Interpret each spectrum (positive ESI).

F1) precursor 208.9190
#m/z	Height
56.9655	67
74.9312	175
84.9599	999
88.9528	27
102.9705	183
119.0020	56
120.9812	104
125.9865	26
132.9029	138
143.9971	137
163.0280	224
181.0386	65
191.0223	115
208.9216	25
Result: Likely inorganic or metal-containing ion. Elutes at 21 s.

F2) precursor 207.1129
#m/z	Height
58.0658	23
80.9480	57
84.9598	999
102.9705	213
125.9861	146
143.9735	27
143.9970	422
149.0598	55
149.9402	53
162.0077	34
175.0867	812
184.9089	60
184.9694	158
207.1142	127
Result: Best ion formula, uncertain: C11H15N2O2+. Much of the strong signal is not assigned to this ion. Elutes at 98 s.

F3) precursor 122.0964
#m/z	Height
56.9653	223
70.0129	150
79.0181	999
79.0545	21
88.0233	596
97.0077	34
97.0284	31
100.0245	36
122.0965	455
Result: Best ion formula, uncertain: C8H12N+. This scan alone may not settle the call. Much of the strong signal is not assigned to this ion. Elutes at 32 s.

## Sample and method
Source given for the study: environmental samples
Mass spectrometer: Q Exactive
Preparation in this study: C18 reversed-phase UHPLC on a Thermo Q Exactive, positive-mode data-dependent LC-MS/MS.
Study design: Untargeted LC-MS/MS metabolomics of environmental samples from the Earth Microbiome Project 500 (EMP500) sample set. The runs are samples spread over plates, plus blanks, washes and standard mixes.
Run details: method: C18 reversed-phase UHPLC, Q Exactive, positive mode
Study: EMP 500 Metabolomics
Tags: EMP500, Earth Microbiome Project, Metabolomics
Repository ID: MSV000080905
